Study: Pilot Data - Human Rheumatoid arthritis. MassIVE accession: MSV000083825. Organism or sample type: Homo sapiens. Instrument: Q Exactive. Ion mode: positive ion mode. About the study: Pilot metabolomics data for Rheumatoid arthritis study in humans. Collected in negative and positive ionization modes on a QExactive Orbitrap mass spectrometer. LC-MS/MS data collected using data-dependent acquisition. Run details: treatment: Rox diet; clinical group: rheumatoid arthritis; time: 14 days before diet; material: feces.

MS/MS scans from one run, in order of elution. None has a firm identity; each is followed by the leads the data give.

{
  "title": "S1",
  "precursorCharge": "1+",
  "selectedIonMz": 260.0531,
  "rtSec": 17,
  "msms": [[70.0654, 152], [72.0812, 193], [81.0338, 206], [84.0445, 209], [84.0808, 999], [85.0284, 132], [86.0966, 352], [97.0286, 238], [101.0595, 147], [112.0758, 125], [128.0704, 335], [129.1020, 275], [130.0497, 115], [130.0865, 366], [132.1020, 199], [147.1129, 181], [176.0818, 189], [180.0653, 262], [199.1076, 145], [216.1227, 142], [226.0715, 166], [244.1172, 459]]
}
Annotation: Fragments with one fitting formula: 130.0497 C5H8NO3+, 101.0595 C5H9O2+, 97.0286 C5H5O2+, 85.0284 C4H5O2+, 84.0445 C4H6NO+, 81.0338 C5H5O+, 72.0812 C4H10N+, 70.0654 C4H8N+. Possible markers: 84.0445 (glutamate or glutamine fragment), 70.0654 (proline immonium).

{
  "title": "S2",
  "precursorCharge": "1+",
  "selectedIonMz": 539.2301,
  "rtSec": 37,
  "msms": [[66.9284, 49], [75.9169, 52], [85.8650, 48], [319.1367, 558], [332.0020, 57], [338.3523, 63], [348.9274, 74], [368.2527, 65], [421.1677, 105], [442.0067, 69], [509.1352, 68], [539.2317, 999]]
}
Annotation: Tentative formulas, best first: C27H39O9S+, score 0.11.

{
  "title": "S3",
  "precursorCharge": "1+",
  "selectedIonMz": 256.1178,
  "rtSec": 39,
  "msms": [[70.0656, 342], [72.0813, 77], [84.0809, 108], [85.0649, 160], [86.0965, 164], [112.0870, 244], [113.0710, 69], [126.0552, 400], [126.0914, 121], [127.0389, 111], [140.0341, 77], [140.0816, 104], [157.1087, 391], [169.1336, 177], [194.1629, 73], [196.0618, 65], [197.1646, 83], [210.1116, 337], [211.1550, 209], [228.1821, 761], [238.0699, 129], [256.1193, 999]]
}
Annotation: Tentative composition C12H18NO5+.

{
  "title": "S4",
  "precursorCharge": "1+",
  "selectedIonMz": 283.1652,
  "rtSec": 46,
  "msms": [[53.9335, 22], [81.0338, 53, "C5H5O+"], [83.0604, 136, "C4H7N2+"], [84.0810, 67, "C5H10N+"], [101.0596, 26, "C5H9O2+"], [183.1124, 164, "C9H15N2O2+"], [221.0328, 30], [250.1034, 27], [283.1655, 999, "C14H23N2O4+ precursor"]]
}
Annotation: Tentative composition C14H23N2O4+. This ion alone may not settle the call.

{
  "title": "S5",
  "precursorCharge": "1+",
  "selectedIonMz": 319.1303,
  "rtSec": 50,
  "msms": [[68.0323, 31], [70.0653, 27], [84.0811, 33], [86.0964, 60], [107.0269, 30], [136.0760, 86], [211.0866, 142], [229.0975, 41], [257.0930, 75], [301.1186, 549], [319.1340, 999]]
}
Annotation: Fragments with one fitting formula: 136.0760 C8H10NO+, 86.0964 C5H12N+, 84.0811 C5H10N+. Possible markers: 136.0760 (tyrosine immonium).

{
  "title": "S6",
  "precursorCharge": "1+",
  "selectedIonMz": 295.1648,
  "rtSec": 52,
  "msms": [[55.0548, 125, "C4H7+"], [81.0338, 151, "C5H5O+"], [83.0494, 101, "C5H7O+"], [86.0964, 127, "C5H12N+"], [94.8602, 52], [101.0597, 338, "C5H9O2+"], [120.0804, 84, "C8H10N+"], [129.1024, 68, "C6H13N2O+"], [132.9312, 59], [177.1023, 176, "C10H13N2O+"], [180.0964, 56], [277.1343, 57], [280.1567, 57], [295.1657, 999, "C15H23N2O4+ precursor"]]
}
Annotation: Composition C15H23N2O4+; not identified further. A better scan would help confirm this.

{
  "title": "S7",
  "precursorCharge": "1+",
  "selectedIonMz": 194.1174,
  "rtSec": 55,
  "msms": [[56.9652, 17], [58.0656, 130, "C3H8N+"], [93.9468, 14], [107.0488, 21, "C7H7O+ loss of C4H9NO"], [113.9636, 24], [135.0440, 467, "C8H7O2+ loss of C3H9N"], [152.0701, 24, "C8H10NO2+ loss of C3H6"], [188.9244, 73], [194.1175, 999, "C11H16NO2+ precursor"]]
}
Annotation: [M]+ of C11H16NO2; best candidate, uncertain: (4-carboxyphenyl)methyl-trimethylazanium, C[N+](C)(C)Cc1ccc(C(=O)O)cc1.
Possible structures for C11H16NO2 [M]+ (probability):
(4-carboxyphenyl)methyl-trimethylazanium, C[N+](C)(C)Cc1ccc(C(=O)O)cc1, p=0.56
(3-carboxyphenyl)methyl-trimethylazanium, C[N+](C)(C)Cc1cccc(C(=O)O)c1, p=0.06
none of these, p=0.38

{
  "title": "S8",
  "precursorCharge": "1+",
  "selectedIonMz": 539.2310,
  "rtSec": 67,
  "msms": [[70.0903, 15], [72.0536, 15], [93.1163, 18], [211.8419, 22], [261.0943, 27, "C9H18NaO7+"], [301.1245, 31], [319.1355, 163, "C12H24NaO8+"], [361.1472, 84, "C14H26NaO9+"], [421.1679, 114, "C16H30NaO11+"], [539.2310, 999, "C21H40NaO14+ precursor"]]
}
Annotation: Tentative composition C21H40NaO14+.
